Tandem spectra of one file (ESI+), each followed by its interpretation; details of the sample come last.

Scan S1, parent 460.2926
85.1012:16% <C6H13+>
89.0597:100% <C4H9O2+>
107.0702:6% <C4H11O3+>
133.0858:36% <C6H13O3+>
151.0965:5% <C6H15O4+>
177.1121:8% <C8H17O4+>
195.1225:26% <C8H19O5+>
363.3102:65% <C20H43O5+ loss of H3NO3S>
ID: Tentatively CCCCCCCCCCCCOCCOCCOCCOCCOS(=O)(=O)O or a related isomer (C20H42O8S, [M+NH4]+). This scan alone may not settle the call. RT = 6.0 min.
Structure candidates for C20H42O8S [M+NH4]+, most likely first: CCCCCCCCCCCCOCCOCCOCCOCCOS(=O)(=O)O (0.69) | something else (0.31)

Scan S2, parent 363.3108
81.0702:4% <C6H9+>
85.1013:18% <C6H13+>
89.0597:100%
93.0699:5% <C7H9+>
95.0855:6% <C7H11+>
105.0700:3%
107.0704:5% <C4H11O3+>
107.0855:9% <C8H11+>
109.1012:5% <C8H13+>
121.1013:4%
133.0858:30%
149.1322:3%
151.0963:5% <C6H15O4+>
159.1166:3%
177.1120:5%
195.1227:12% <C8H19O5+ loss of C12H24>
363.3120:6% <C20H43O5+ precursor>
ID: Tentatively 3,6,9,12-Tetraoxatetracosan-1-ol, CCCCCCCCCCCCOCCOCCOCCOCCO or a related isomer (C20H42O5, [M+H]+). Likely class: Organooxygen compounds. RT = 6.0 min.
Structure candidates for C20H42O5 [M+H]+, most likely first: 3,6,9,12-Tetraoxatetracosan-1-ol, CCCCCCCCCCCCOCCOCCOCCOCCO (0.30) | 2-[2-[2-[2-(3-methylundecoxy)ethoxy]ethoxy]ethoxy]ethanol, CCCCCCCCC(C)CCOCCOCCOCCOCCO (0.03) | something else (0.67)

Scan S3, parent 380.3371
85.1013:17% <C6H13+>
89.0597:100%
97.1011:4% <C7H13+>
107.0704:5% <C4H11O3+>
133.0857:36%
142.9382:4%
151.0962:5% <C6H15O4+>
177.1124:7%
195.1224:19% <C8H19O5+ loss of C12H27N>
339.1574:5%
363.3102:29% <C20H43O5+ loss of NH3>
ID: Likely 3,6,9,12-Tetraoxatetracosan-1-ol, CCCCCCCCCCCCOCCOCCOCCOCCO or a close isomer (C20H42O5, [M+NH4]+). Likely class: Organooxygen compounds. RT = 6.0 min.
Structure candidates for C20H42O5 [M+NH4]+, most likely first: 3,6,9,12-Tetraoxatetracosan-1-ol, CCCCCCCCCCCCOCCOCCOCCOCCO (0.82) | 2-[2-[2-[2-(3-methylundecoxy)ethoxy]ethoxy]ethoxy]ethanol, CCCCCCCCC(C)CCOCCOCCOCCOCCO (0.06) | something else (0.12)

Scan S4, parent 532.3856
81.0700:5% <C6H9+>
87.0440:9% <C4H7O2+>
89.0597:100%
93.0698:12% <C7H9+>
107.0854:5% <C8H11+>
121.0646:54% <C8H9O+>
133.0858:52%
147.0802:19% <C10H11O+>
149.0960:9% <C10H13O+>
163.1112:5% <C11H15O+>
165.0908:28% <C10H13O2+>
177.1121:14%
209.1171:10% <C12H17O3+>
233.1898:36% <C16H25O+ (piece *CCOc1ccc(C(C)(C)CC(C)(C)C)cc1)>
277.2159:36% <C18H29O2+ (piece *CCOCCOc1ccc(C(C)(C)CC(C)(C)C)cc1)>
321.2418:8%
403.2321:22% <C20H35O8+ (piece *c1ccc(OCCOCCOCCOCCOCCOCCOCCO)cc1)>
515.3564:26% <C28H51O8+ loss of NH3>
ID: [M+NH4]+ of C28H50O8, probably CC(C)(C)CC(C)(C)c1ccc(OCCOCCOCCOCCOCCOCCOCCO)cc1. Likely class: Benzene and substituted derivatives. RT = 6.0 min.
Structure candidates for C28H50O8 [M+NH4]+, most likely first: CC(C)(C)CC(C)(C)c1ccc(OCCOCCOCCOCCOCCOCCOCCO)cc1 (0.73) | something else (0.27)

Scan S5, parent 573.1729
81.0701:4% <C6H9+>
93.0697:5% <C7H9+>
95.0855:5% <C7H11+>
105.0697:4% <C8H9+>
107.0855:7% <C8H11+>
109.1011:5% <C8H13+>
119.0854:4% <C9H11+>
121.1010:4% <C9H13+>
125.0960:5% <C8H13O+>
133.1008:4% <C10H13+>
145.1008:4% <C11H13+>
149.0963:4% <C10H13O+>
228.1299:3%
233.0784:7% <C11H14NaO4+>
293.2121:4%
294.2155:4%
385.2348:21%
573.1728:100% <C30H30NaO10+ precursor>
ID: C30H30NaO10+; most likely C30H30O10 as [M+Na]+. No structure assigned. Another ion of the same compound would help confirm this. RT = 6.0 min

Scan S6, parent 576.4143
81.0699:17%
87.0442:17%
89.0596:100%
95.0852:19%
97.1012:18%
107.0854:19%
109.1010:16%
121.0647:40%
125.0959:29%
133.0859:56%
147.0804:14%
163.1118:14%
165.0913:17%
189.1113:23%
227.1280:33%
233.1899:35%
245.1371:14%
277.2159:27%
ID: By mass alone: 165.0913 C10H13O2+, 163.1118 C11H15O+, 133.0859 C6H13O3+, 125.0959 C8H13O+, 121.0647 C8H9O+, 109.1010 C8H13+, 107.0854 C8H11+, 97.1012 C7H13+, 95.0852 C7H11+, 89.0596 C4H9O2+, 87.0442 C4H7O2+, 81.0699 C6H9+. Commonly read as 133.0859 (polyethylene glycol unit), 89.0596 (polyethylene glycol unit), though other structures fit. RT = 6.0 min

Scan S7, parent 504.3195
85.1012:17% <C6H13+>
89.0597:100% <C4H9O2+>
97.1014:4% <C7H13+>
133.0858:50% <C6H13O3+>
151.0961:4%
177.1120:10% <C8H17O4+>
195.1231:4%
239.1487:18% <C10H23O6+>
257.2473:6% <C16H33O2+>
301.2739:3%
407.3363:77% <C22H47O6+ loss of H3NO3S>
ID: Likely C12-alkyl-5-ethoxy-sulfate, CCCCCCCCCCCCOCCOCCOCCOCCOCCOS(=O)(=O)O or a close isomer (C22H46O9S, [M+NH4]+). Likely class: Organic sulfuric acids and derivatives. RT = 6.0 min.
Structure candidates for C22H46O9S [M+NH4]+, most likely first: C12-alkyl-5-ethoxy-sulfate, CCCCCCCCCCCCOCCOCCOCCOCCOCCOS(=O)(=O)O (0.74) | something else (0.26)

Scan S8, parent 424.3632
85.1012:17% <C6H13+>
89.0597:100%
133.0858:47%
151.0967:4%
177.1121:9%
239.1489:15% <C10H23O6+ loss of C12H27N>
257.2477:5%
407.3364:29% <C22H47O6+ loss of NH3>
ID: Likely Laureth-5, CCCCCCCCCCCCOCCOCCOCCOCCOCCO or a close isomer (C22H46O6, [M+NH4]+). Likely class: Organooxygen compounds. RT = 6.0 min.
Structure candidates for C22H46O6 [M+NH4]+, most likely first: Laureth-5, CCCCCCCCCCCCOCCOCCOCCOCCOCCO (0.82) | something else (0.18)

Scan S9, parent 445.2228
81.0699:5% <C6H9+>
93.0699:8% <C7H9+>
95.0856:8% <C7H11+>
99.0440:4% <C5H7O2+>
105.0699:6% <C8H9+>
107.0854:12% <C8H11+>
109.1011:9% <C8H13+>
119.0854:7% <C9H11+>
121.1009:8% <C9H13+>
125.0961:8% <C8H13O+>
133.1011:5% <C10H13+>
145.1012:6% <C11H13+>
147.1167:6% <C11H15+>
149.1327:6% <C11H17+>
159.1168:5% <C12H15+>
202.9617:100% <C4H4NaO6S+>
220.9726:86% <C4H6NaO7S+>
333.0968:14% <C12H22NaO7S+ loss of C8H16>
ID: Tentatively Docusate, CCCCC(CC)COC(=O)CC(C(=O)OCC(CC)CCCC)S(=O)(=O)O or a related isomer (C20H38O7S, [M+Na]+). RT = 6.0 min.
Structure candidates for C20H38O7S [M+Na]+, most likely first: Docusate, CCCCC(CC)COC(=O)CC(C(=O)OCC(CC)CCCC)S(=O)(=O)O (0.31) | 1,4-di(octan-3-yloxy)-1,4-dioxobutane-2-sulfonic acid, CCCCCC(CC)OC(=O)CC(C(=O)OC(CC)CCCCC)S(=O)(=O)O (0.05) | 1,4-di(octan-2-yloxy)-1,4-dioxobutane-2-sulfonic acid, CCCCCCC(C)OC(=O)CC(C(=O)OC(C)CCCCCC)S(=O)(=O)O (0.04) | CCCCCC(C)(C)OC(=O)CC(C(=O)OC(C)(C)CCCCC)S(=O)(=O)O (0.04) | something else (0.56)

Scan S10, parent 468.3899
85.1012:18% <C6H13+>
89.0597:100%
97.1010:3%
133.0858:39%
177.1120:10%
257.2477:4%
283.1747:8% <C12H27O7+ loss of C12H27N>
451.3625:15% <C24H51O7+ loss of NH3>
ID: C24H54NO7+; most likely C24H50O7 as [M+NH4]+. No structure assigned. Likely class: Organooxygen compounds. RT = 6.1 min.
Structure candidates for C24H50O7 [M+NH4]+, most likely first: Hexaethylene glycol monododecyl ether, CCCCCCCCCCCCOCCOCCOCCOCCOCCOCCO (0.38) | CCCCCCCCCCC(C)OCCOCCOCCOCCOCCOCCO (in silico) (0.05) | something else (0.57)

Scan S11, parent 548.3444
85.1012:15% <C6H13+>
87.0440:4%
89.0597:100% <C4H9O2+>
95.0489:5% <C6H7O+>
97.1011:3%
105.0334:48% <C7H5O+>
113.0600:5% <C6H9O2+>
133.0858:43% <C6H13O3+>
149.0596:47% <C9H9O2+>
163.0752:67% <C10H11O2+>
177.1120:13% <C8H17O4+>
193.0856:4% <C11H13O3+>
257.2478:5% <C16H33O2+>
283.1743:9% <C12H27O7+>
301.2735:3%
351.1443:4%
451.3622:37% <C24H51O7+ loss of H3NO3S>
468.3885:4%
ID: Tentatively CCCCCCCCCCCCOCCOCCOCCOCCOCCOCCOS(=O)(=O)O or a related isomer (C24H50O10S, [M+NH4]+). Likely class: Organic sulfuric acids and derivatives. RT = 6.1 min.
Structure candidates for C24H50O10S [M+NH4]+, most likely first: CCCCCCCCCCCCOCCOCCOCCOCCOCCOCCOS(=O)(=O)O (0.56) | something else (0.44)

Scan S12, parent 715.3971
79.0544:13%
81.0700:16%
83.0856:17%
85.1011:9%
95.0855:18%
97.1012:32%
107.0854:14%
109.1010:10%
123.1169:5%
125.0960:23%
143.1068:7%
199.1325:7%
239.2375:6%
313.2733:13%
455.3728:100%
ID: By mass alone: 143.1068 C8H15O2+, 125.0960 C8H13O+, 109.1010 C8H13+, 107.0854 C8H11+, 97.1012 C7H13+, 95.0855 C7H11+, 85.1011 C6H13+, 83.0856 C6H11+, 81.0700 C6H9+, 79.0544 C6H7+. Formula candidates: C40H60O9P+ (100% of fragment height). RT = 6.1 min

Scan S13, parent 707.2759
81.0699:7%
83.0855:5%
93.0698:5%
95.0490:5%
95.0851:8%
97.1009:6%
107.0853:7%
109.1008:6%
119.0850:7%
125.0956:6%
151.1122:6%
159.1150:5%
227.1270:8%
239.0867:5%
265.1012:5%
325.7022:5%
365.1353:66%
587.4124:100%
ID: By mass alone: 151.1122 C10H15O+, 119.0850 C9H11+, 109.1008 C8H13+, 107.0853 C8H11+, 97.1009 C7H13+, 95.0851 C7H11+, 95.0490 C6H7O+, 83.0855 C6H11+, 81.0699 C6H9+. RT = 6.2 min

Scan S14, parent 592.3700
85.1012:11% <C6H13+>
87.0439:13% <C4H7O2+>
89.0597:100% <C4H9O2+>
90.0631:7%
95.0857:10% <C7H11+>
97.1012:12% <C7H13+>
105.0696:8% <C8H9+>
107.0854:12% <C8H11+>
119.0855:7% <C9H11+>
121.0643:8% <C8H9O+>
125.0959:19% <C8H13O+>
133.0860:37% <C6H13O3+>
134.0886:7%
135.0800:8% <C9H11O+>
177.1114:9% <C8H17O4+>
227.1277:12% <C12H19O4+>
495.3857:17%
512.4142:8%
ID: C26H58NO11S+; most likely C26H54O11S as [M+NH4]+. No structure assigned. RT = 6.2 min.
Structure candidates for C26H54O11S [M+NH4]+, most likely first: CCCCCCCCCCCCOCCOCCOCCOCCOCCOCCOCCOS(=O)(=O)O (0.47) | something else (0.53)

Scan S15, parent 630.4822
85.1012:20% <C6H13+>
87.0440:9% <C4H7O2+>
89.0597:100% <C4H9O2+>
97.1011:4%
117.0909:6% <C6H13O2+>
133.0858:45% <C6H13O3+>
177.1117:13% <C8H17O4+>
243.2320:4% <C15H31O2+>
287.2572:3%
613.4498:5% <C31H65O11+ loss of NH3>
ID: Best ion formula, uncertain: C31H68NO11+. Likely class: Organooxygen compounds. RT = 6.2 min.
Structure candidates for C31H64O11 [M+NH4]+, most likely first: CCCCCCCCCCCOCCOCCOCCOCCOCCOCCOCCOCCOCCOCCO (0.30) | CCCCCCCCCCOCC(C)OCCOCCOCCOCCOCCOCCOCCOCCOCCO (in silico) (0.04) | something else (0.66)

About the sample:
Source given for the study: Homo sapiens
Mass spectrometer: Q Exactive
Extract: ethanol
Material: surface swab
Setting: house
Data set: Homechem LCMS data
Tags: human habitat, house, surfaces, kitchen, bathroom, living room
